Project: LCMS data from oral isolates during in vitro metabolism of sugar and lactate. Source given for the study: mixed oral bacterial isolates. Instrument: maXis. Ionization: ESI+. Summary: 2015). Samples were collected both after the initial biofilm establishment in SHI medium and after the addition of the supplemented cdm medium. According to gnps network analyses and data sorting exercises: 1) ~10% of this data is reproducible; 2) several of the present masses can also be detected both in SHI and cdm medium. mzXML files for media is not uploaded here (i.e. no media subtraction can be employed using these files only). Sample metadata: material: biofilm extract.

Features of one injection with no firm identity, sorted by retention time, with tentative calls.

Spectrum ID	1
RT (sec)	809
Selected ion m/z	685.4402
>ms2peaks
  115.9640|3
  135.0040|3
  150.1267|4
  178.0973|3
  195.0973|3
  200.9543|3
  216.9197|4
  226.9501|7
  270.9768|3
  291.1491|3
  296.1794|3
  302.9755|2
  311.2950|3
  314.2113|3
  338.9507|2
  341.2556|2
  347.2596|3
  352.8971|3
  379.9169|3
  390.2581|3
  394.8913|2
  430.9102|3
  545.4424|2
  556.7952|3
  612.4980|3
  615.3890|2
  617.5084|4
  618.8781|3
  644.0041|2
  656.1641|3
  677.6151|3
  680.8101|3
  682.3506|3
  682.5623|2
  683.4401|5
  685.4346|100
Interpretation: Ion formula probably C42H63NaO4P+. This ion alone may not settle the call.

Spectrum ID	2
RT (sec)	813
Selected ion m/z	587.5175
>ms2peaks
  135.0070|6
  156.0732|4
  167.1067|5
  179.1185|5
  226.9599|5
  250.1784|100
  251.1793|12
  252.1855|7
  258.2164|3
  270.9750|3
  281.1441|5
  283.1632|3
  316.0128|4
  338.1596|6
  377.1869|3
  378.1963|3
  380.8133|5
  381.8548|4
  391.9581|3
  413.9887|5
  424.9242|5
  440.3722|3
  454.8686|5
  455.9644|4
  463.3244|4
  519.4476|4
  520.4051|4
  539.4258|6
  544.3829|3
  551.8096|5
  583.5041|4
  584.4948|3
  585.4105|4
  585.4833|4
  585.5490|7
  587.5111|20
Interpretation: Ranked ion formulas (unconfirmed): C37H67N2O3+ 0.09.

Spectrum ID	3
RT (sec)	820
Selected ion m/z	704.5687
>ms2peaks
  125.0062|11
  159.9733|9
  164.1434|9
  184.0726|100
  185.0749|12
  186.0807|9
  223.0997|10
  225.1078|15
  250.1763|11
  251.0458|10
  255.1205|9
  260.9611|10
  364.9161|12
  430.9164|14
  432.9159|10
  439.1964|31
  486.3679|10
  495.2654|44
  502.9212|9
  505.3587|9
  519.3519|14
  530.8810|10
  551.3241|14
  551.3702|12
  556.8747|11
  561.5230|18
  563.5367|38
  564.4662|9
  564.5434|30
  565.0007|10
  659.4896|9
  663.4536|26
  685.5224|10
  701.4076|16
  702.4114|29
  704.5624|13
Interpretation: Ion formula probably C39H79NO7P+. This scan alone may not settle the call.

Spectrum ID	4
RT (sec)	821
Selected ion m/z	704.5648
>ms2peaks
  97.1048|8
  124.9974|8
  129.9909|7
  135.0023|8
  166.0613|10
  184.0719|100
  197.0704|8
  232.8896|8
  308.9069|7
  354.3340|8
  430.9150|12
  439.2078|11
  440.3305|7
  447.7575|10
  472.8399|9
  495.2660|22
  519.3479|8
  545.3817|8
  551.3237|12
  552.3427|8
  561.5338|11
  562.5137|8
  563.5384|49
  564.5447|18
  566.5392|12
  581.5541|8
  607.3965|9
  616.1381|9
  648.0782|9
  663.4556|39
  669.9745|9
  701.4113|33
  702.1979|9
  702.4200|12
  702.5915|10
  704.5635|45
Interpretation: Ion formula probably C39H79NO7P+. Confidence 0.58.
Peak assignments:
  704.5635 = precursor
  581.5541 = C37H73O4+
  563.5384 = C37H71O3+
  561.5338 = C34H74O3P+
  519.3479 = C27H52O7P+
  354.3340 = C22H44NO2+
  184.0719 = C5H15NO4P+
  166.0613 = C5H13NO3P+

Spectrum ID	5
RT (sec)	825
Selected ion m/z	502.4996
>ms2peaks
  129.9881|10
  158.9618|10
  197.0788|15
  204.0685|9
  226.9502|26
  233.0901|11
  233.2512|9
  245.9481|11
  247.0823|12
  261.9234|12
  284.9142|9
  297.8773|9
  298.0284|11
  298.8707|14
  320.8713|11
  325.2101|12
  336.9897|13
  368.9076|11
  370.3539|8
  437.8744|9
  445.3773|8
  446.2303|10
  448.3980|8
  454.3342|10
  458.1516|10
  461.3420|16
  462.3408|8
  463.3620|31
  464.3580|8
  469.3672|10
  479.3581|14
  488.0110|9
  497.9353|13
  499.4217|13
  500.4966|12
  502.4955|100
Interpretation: Ion formula probably C32H65NNaO+. This ion alone may not settle the call. Some main peaks are unassigned, so the spectrum may be mixed.

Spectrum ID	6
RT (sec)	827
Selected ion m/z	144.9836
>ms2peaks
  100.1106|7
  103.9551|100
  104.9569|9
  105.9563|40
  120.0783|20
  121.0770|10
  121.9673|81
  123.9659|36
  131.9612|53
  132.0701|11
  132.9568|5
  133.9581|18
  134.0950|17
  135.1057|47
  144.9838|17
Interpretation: Reads as inorganic or metal-containing ion. Confidence 0.80.

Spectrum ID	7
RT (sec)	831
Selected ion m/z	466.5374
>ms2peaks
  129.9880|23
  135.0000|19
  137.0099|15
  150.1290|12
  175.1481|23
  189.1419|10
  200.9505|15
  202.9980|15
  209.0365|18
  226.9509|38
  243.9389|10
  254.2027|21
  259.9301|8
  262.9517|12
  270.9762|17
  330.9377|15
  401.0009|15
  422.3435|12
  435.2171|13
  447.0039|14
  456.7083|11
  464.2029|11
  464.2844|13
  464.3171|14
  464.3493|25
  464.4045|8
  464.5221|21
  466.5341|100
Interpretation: Ion formula probably C32H68N+. This scan alone may not settle the call. Some main peaks are unassigned, so the spectrum may be mixed.

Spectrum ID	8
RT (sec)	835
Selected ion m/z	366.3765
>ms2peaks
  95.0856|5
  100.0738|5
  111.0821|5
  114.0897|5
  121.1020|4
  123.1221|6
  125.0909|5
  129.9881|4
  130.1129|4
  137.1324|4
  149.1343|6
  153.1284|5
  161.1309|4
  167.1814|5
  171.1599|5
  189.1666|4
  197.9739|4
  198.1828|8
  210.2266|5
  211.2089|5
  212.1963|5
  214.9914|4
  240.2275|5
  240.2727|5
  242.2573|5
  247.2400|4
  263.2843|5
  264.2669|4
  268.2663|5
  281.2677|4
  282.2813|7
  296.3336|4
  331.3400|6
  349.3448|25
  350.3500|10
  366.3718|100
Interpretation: A weak lead: FA 24:1 amide, C24H47NO, [M+H]+. Confidence 0.51.
Peak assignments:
  366.3718 = precursor
  349.3448 = C24H45O+ loss of NH3
  296.3336 = C20H42N+ loss of C4H6O
  282.2813 = C18H36NO+ loss of C6H12
  264.2669 = C18H34N+
  198.1828 = C12H24NO+
  161.1309 = C12H17+
  153.1284 = C10H17O+
  137.1324 = C10H17+
  121.1020 = C9H13+
  114.0897 = C6H12NO+
  111.0821 = C7H11O+
  100.0738 = C5H10NO+
  95.0856 = C7H11+

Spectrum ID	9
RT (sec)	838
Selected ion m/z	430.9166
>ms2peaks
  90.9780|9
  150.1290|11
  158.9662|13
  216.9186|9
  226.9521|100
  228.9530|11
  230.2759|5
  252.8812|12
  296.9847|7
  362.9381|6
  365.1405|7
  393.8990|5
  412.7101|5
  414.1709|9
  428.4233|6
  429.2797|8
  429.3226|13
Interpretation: Reads as inorganic or metal-containing ion. This scan alone may not settle the call. Confidence 0.63.

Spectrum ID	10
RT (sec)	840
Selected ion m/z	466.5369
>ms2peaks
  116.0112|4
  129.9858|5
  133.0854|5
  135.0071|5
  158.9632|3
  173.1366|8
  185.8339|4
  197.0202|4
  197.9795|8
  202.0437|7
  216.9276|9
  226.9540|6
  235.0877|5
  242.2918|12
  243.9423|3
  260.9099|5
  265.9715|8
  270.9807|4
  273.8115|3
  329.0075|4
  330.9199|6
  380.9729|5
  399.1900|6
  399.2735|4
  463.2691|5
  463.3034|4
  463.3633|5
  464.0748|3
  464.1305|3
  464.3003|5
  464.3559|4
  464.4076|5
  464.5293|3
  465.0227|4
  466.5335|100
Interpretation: Ion formula probably C32H68N+. This scan alone may not settle the call.

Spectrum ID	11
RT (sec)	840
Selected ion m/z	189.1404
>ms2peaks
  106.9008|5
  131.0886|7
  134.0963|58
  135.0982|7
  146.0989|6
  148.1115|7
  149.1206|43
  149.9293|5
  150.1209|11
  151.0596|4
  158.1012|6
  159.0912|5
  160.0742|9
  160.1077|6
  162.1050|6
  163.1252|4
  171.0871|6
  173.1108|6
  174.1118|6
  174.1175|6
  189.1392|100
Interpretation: C12H17N2+; most likely C12H16N2 as [M+H]+. No structure assigned. This scan alone may not settle the call. Confidence 0.82.
Peak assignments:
  189.1392 = precursor
  159.0912 = C10H11N2+ loss of C2H6
  148.1115 = C10H14N+ loss of C2H3N
  134.0963 = C9H12N+ loss of C3H5N

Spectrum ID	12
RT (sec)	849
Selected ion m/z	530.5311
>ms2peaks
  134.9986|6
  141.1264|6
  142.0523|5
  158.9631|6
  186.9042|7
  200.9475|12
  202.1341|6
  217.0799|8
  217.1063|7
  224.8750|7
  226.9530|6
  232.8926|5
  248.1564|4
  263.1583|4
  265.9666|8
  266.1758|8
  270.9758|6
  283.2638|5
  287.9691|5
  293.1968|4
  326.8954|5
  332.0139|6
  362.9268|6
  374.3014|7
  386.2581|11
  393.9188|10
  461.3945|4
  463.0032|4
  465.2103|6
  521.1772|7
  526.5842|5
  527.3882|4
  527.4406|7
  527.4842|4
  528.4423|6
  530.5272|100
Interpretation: Ion formula probably C36H68NO+. This ion alone may not settle the call.

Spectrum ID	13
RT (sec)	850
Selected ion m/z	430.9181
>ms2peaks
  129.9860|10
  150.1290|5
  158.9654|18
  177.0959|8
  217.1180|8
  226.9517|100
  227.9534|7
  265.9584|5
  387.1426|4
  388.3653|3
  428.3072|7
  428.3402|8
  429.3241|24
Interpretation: Reads as inorganic or metal-containing ion. Confidence 0.80.

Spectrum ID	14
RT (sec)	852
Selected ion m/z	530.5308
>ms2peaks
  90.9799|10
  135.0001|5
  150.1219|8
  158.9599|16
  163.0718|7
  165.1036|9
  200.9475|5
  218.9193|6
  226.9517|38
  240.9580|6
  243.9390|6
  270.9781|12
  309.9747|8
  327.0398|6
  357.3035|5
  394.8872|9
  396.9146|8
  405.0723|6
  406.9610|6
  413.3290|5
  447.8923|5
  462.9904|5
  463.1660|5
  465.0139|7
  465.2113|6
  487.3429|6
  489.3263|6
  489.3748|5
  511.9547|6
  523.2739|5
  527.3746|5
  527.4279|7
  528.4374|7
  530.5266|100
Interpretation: Ion formula probably C36H68NO+. This ion alone may not settle the call.

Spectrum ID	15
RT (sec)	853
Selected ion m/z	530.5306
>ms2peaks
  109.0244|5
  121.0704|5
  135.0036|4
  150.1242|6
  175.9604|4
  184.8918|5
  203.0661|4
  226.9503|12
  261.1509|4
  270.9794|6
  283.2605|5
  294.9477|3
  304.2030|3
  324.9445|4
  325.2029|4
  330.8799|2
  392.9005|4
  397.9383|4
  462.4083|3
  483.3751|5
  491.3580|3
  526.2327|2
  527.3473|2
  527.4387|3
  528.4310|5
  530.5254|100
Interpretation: Ion formula probably C36H68NO+. This ion alone may not settle the call.

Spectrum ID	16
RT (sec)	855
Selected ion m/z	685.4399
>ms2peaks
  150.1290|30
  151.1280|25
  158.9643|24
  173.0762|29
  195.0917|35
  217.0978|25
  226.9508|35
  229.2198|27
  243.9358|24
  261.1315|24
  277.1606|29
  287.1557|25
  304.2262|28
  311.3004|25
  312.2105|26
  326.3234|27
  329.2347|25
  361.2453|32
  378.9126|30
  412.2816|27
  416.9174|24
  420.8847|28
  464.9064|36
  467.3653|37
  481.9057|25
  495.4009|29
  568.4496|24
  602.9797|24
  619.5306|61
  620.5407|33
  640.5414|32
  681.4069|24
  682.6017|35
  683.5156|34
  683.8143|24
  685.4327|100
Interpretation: Ion formula probably C42H63NaO4P+. This ion alone may not settle the call. Some main peaks are unassigned, so the spectrum may be mixed.

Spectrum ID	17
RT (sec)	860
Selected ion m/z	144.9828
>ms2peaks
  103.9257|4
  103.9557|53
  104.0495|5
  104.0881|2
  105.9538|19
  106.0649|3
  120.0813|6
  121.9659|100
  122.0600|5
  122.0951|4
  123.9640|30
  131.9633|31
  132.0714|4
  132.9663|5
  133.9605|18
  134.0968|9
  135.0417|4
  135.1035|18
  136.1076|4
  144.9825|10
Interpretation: Reads as inorganic or metal-containing ion. Confidence 0.80.
